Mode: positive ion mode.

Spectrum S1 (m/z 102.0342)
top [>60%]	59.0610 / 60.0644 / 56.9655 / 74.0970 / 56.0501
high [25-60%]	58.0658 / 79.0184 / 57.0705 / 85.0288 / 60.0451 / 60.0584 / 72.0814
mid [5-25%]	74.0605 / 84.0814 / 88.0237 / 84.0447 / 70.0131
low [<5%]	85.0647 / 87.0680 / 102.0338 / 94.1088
No formula scored well. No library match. Retention 9.3 min.

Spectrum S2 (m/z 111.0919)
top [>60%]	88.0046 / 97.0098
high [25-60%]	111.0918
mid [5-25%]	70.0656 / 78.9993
Composition C6H11N2+; not identified further. This scan alone may not settle the call. Much of the strong signal is not assigned to this ion. Retention 9.3 min.

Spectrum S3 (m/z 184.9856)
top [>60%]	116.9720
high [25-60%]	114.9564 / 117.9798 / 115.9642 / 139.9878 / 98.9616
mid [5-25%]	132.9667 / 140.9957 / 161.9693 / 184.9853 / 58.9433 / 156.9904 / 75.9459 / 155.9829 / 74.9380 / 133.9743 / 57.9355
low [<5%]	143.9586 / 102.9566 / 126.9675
Reads as inorganic or metal-containing ion. Retention 9.4 min.

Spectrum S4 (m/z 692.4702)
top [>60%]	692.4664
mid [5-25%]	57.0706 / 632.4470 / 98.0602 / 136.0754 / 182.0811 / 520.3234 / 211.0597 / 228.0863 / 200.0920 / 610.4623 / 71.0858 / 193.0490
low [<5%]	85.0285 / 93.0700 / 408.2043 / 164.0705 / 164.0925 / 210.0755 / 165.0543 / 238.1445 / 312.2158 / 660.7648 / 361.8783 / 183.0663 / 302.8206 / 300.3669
Mass differences fit C2H4O2 to 632.4470. By mass alone: 93.0700 C7H9+, 85.0285 C4H5O2+, 71.0858 C5H11+, 57.0706 C4H9+. No formula scored well. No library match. Retention 9.4 min.

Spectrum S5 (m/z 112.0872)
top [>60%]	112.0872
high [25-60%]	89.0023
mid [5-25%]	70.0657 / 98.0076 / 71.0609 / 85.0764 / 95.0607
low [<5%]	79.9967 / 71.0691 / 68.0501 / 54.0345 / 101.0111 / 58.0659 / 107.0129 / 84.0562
Likely formula C5H9N3 ([M+H]+, ion C5H10N3+). Retention 9.5 min.

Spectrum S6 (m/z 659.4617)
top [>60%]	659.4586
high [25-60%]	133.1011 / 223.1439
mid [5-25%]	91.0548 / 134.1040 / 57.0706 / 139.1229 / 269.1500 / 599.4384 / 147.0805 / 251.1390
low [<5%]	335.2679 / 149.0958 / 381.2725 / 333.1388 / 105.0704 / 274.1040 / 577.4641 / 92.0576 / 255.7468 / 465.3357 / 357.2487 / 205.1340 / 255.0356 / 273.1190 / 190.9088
Best ion formula, uncertain: C36H64N2NaO7+. Retention 9.5 min.
Assigned peaks: 57.0706 C4H9+; 91.0548 C7H7+; 105.0704 C8H9+; 133.1011 C10H13+; 139.1229 C8H15N2+; 147.0805 C10H11O+; 149.0958 C10H13O+; 205.1340 C12H17N2O+; 274.1040 C13H17NNaO4+; 381.2725 C19H38N2NaO4+; 599.4384 C34H60N2NaO5+ (C2H4O2 lost); 659.4586 C36H64N2NaO7+ precursor

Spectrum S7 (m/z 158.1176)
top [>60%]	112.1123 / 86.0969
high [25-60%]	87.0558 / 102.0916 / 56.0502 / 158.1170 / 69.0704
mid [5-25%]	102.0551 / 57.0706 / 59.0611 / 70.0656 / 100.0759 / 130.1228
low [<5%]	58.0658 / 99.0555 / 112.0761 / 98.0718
Likely formula C8H15NO2 ([M+H]+, ion C8H16NO2+). Retention 9.5 min.
Structure candidates for C8H15NO2 [M+H]+, most likely first: 2-(ethenylamino)-4-methylpentanoic acid, C=CNC(CC(C)C)C(=O)O: 13%; 2-methyl-4-(2-methylpropyl)-1,3-oxazolidin-5-one, CC(C)CC1NC(C)OC1=O: 4%; not listed: 83%
Assigned peaks: 56.0502 C3H6N+ (C5H10O2 lost); 57.0706 C4H9+ (C4H7NO2 lost); 58.0658 C3H8N+ (C5H8O2 lost); 69.0704 C5H9+ (C3H7NO2 lost); 70.0656 C4H8N+ (C4H8O2 lost); 86.0969 C5H12N+ (C3H4O2 lost); 100.0759 C5H10NO+ (C3H6O lost); 102.0551 C4H8NO2+ (C4H8 lost); 102.0916 C5H12NO+ (C3H4O lost); 112.1123 C7H14N+ (CH2O2 lost); 130.1228 C7H16NO+ (CO lost); 158.1170 C8H16NO2+ precursor

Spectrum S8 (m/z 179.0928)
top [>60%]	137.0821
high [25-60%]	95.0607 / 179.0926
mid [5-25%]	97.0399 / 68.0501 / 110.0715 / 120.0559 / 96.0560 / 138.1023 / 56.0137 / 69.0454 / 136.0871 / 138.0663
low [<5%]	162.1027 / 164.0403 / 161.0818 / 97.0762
Likely formula C8H10N4O ([M+H]+, ion C8H11N4O+). Retention 9.5 min.
Structure candidates for C8H10N4O [M+H]+, most likely first: 5-methyl-3-[(4-methylpyrazol-1-yl)methyl]-1,2,4-oxadiazole, Cc1cnn(Cc2noc(C)n2)c1: 11%; 5-methyl-3-[(5-methylpyrazol-1-yl)methyl]-1,2,4-oxadiazole, Cc1nc(Cn2nccc2C)no1: 5%; 5-methyl-3-[(3-methylpyrazol-1-yl)methyl]-1,2,4-oxadiazole, Cc1ccn(Cc2noc(C)n2)n1: 4%; not listed: 80%
Assigned peaks: 56.0137 C2H2NO+ (C6H9N3 lost); 68.0501 C4H6N+ (C4H5N3O lost); 69.0454 C3H5N2+ (C5H6N2O lost); 95.0607 C5H7N2+ (C3H4N2O lost); 96.0560 C4H6N3+ (C4H5NO lost); 97.0399 C4H5N2O+ (C4H6N2 lost); 110.0715 C5H8N3+ (C3H3NO lost); 120.0559 C6H6N3+ (C2H5NO lost); 136.0871 C7H10N3+ (HNCO lost); 137.0821 C6H9N4+ (C2H2O lost); 138.0663 C6H8N3O+ (C2H3N lost); 179.0926 C8H11N4O+ precursor

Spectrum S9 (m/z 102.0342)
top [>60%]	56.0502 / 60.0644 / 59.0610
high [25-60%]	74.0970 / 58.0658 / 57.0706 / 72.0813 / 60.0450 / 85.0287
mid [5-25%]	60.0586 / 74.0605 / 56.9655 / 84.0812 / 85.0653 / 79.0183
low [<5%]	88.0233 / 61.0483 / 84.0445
No formula scored well. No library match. Retention 9.5 min.

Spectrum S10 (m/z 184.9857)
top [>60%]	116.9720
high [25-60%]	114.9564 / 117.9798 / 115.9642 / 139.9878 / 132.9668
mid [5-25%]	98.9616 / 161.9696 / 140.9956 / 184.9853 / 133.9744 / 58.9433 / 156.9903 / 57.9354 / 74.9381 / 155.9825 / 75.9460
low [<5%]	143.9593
Reads as inorganic or metal-containing ion. Retention 9.6 min.

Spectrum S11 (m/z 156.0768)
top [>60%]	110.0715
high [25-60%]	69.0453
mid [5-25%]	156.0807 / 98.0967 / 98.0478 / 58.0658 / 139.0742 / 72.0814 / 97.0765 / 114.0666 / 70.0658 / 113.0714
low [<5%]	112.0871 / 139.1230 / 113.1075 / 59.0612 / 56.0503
Likely histidine, NC(Cc1c[nH]cn1)C(=O)O (C6H9N3O2, [M+H]+). Retention 9.6 min.
Structure candidates for C6H9N3O2 [M+H]+, most likely first: histidine, NC(Cc1c[nH]cn1)C(=O)O: 70%; not listed: 30%
Assigned peaks: 58.0658 C3H8N+ (C3H2N2O2 lost); 59.0612 C2H7N2+ (C4H3NO2 lost); 69.0453 C3H5N2+ (C3H5NO2 lost); 70.0658 C4H8N+ (C2H2N2O2 lost); 72.0814 C4H10N+ (C2N2O2 lost); 97.0765 C5H9N2+ (CHNO2 lost); 110.0715 C5H8N3+ histidine immonium; 112.0871 C5H10N3+ (CO2 lost); 113.0714 C5H9N2O+ (HNCO lost); 114.0666 C4H8N3O+ (C2H2O lost)

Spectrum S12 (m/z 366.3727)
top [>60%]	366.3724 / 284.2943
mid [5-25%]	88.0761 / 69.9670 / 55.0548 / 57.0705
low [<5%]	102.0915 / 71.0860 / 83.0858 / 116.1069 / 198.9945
Likely N-cyclohexyloctadecanamide, CCCCCCCCCCCCCCCCCC(=O)NC1CCCCC1 or a close isomer (C24H47NO, [M+H]+). Retention 9.6 min.
Structure candidates for C24H47NO [M+H]+, most likely first: N-cyclohexyloctadecanamide, CCCCCCCCCCCCCCCCCC(=O)NC1CCCCC1: 70%; not listed: 30%
Assigned peaks: 55.0548 C4H7+; 57.0705 C4H9+; 71.0860 C5H11+; 83.0858 C6H11+; 88.0761 C4H10NO+; 102.0915 C5H12NO+; 284.2943 C18H38NO+ (C6H10 lost); 366.3724 C24H48NO+ precursor

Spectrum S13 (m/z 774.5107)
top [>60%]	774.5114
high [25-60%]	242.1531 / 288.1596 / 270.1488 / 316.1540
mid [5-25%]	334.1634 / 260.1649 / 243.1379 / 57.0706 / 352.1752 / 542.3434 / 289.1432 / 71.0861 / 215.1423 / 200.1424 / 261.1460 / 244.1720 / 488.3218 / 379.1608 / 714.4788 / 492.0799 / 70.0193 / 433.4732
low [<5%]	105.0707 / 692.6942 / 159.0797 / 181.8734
By mass alone: 105.0707 C8H9+, 71.0861 C5H11+, 57.0706 C4H9+. No formula scored well. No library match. Retention 9.7 min.

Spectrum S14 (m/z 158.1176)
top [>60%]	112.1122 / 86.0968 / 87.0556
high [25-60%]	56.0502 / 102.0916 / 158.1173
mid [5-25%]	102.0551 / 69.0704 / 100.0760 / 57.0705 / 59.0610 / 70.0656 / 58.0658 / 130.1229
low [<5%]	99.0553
Likely formula C8H15NO2 ([M+H]+, ion C8H16NO2+). Retention 9.7 min.
Structure candidates for C8H15NO2 [M+H]+, most likely first: 2-(ethenylamino)-4-methylpentanoic acid, C=CNC(CC(C)C)C(=O)O: 13%; 2-methyl-4-(2-methylpropyl)-1,3-oxazolidin-5-one, CC(C)CC1NC(C)OC1=O: 4%; not listed: 83%
Assigned peaks: 56.0502 C3H6N+ (C5H10O2 lost); 57.0705 C4H9+ (C4H7NO2 lost); 58.0658 C3H8N+ (C5H8O2 lost); 69.0704 C5H9+ (C3H7NO2 lost); 70.0656 C4H8N+ (C4H8O2 lost); 86.0968 C5H12N+ (C3H4O2 lost); 100.0760 C5H10NO+ (C3H6O lost); 102.0551 C4H8NO2+ (C4H8 lost); 102.0916 C5H12NO+ (C3H4O lost); 112.1122 C7H14N+ (CH2O2 lost); 130.1229 C7H16NO+ (CO lost); 158.1173 C8H16NO2+ precursor

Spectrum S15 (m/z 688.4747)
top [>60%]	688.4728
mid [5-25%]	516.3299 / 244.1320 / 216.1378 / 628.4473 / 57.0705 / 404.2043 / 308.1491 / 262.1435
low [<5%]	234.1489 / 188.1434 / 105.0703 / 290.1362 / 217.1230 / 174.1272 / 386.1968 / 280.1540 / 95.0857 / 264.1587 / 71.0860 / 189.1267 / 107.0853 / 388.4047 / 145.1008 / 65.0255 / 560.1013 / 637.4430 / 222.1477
By mass alone: 107.0853 C8H11+, 105.0703 C8H9+, 95.0857 C7H11+, 71.0860 C5H11+, 57.0705 C4H9+. No formula scored well. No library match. Retention 9.7 min.

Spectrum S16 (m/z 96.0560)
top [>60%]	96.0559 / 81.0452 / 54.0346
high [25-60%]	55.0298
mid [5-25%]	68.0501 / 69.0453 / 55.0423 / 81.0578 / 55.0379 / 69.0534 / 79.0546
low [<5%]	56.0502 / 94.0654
Best ion formula, uncertain: C4H6N3+. Retention 9.7 min.
Structure candidates for C4H5N3 [M+H]+, most likely first: 2-aminopyrimidine, Nc1ncccn1: 14%; not listed: 86%
Assigned peaks: 54.0346 C3H4N+ (CH2N2 lost); 55.0298 C2H3N2+ (C2H3N lost); 56.0502 C3H6N+ (CN2 lost); 69.0453 C3H5N2+ (HCN lost); 96.0559 C4H6N3+ precursor

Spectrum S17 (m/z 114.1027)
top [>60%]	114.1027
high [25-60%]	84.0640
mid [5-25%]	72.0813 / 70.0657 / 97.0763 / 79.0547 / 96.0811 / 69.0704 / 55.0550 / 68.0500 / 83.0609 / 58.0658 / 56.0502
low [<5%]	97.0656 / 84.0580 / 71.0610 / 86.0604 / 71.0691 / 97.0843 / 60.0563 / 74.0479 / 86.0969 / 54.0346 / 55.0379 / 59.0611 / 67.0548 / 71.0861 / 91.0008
Composition C5H12N3+; not identified further. Retention 9.7 min.
Assigned peaks: 54.0346 C3H4N+ (C2H8N2 lost); 55.0550 C4H7+ (CH5N3 lost); 56.0502 C3H6N+ (C2H6N2 lost); 58.0658 C3H8N+ (C2H4N2 lost); 59.0611 C2H7N2+ (C3H5N lost); 68.0500 C4H6N+ (CH6N2 lost); 70.0657 C4H8N+ (CH4N2 lost); 71.0610 C3H7N2+ (C2H5N lost); 72.0813 C4H10N+ (CH2N2 lost); 83.0609 C4H7N2+ (CH5N lost); 97.0763 C5H9N2+ (NH3 lost); 114.1027 C5H12N3+ precursor

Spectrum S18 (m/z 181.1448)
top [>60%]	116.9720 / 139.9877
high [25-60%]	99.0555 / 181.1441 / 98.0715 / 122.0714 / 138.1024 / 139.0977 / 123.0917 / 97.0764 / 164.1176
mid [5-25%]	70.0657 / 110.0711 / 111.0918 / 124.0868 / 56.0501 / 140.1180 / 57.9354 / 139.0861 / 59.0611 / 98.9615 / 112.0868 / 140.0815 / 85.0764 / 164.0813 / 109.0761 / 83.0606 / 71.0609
Best ion formula, uncertain: C9H17N4+. Retention 9.7 min.
Assigned peaks: 56.0501 C3H6N+ (C6H11N3 lost); 59.0611 C2H7N2+ (C7H10N2 lost); 70.0657 C4H8N+ (C5H9N3 lost); 71.0609 C3H7N2+ (C6H10N2 lost); 83.0606 C4H7N2+ (C5H10N2 lost); 85.0764 C4H9N2+ (C5H8N2 lost); 97.0764 C5H9N2+ (C4H8N2 lost); 98.0715 C4H8N3+ (C5H9N lost); 109.0761 C6H9N2+ (C3H8N2 lost); 110.0711 C5H8N3+ (C4H9N lost); 111.0918 C6H11N2+ (C3H6N2 lost); 112.0868 C5H10N3+ (C4H7N lost); 122.0714 C6H8N3+ (C3H9N lost); 123.0917 C7H11N2+ (C2H6N2 lost); 124.0868 C6H10N3+ (C3H7N lost); 138.1024 C7H12N3+ (C2H5N lost); 139.0977 C6H11N4+ (C3H6 lost); 140.1180 C7H14N3+ (C2H3N lost); 164.1176 C9H14N3+ (NH3 lost); 181.1441 C9H17N4+ precursor

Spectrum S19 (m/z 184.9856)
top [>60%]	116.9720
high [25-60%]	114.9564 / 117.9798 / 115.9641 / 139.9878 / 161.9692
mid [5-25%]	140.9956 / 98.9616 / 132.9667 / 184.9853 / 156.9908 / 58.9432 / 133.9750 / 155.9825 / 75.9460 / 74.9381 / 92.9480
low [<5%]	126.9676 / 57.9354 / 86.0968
Reads as inorganic or metal-containing ion. Retention 9.8 min.

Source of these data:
Mass spectrometer: Q Exactive Plus
State: OK
Material: backyard soil
Method: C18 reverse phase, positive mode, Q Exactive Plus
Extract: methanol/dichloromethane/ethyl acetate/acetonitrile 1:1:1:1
Setting: city: Binger
Data set: Universtiy of Oklahoma USA soils 2019
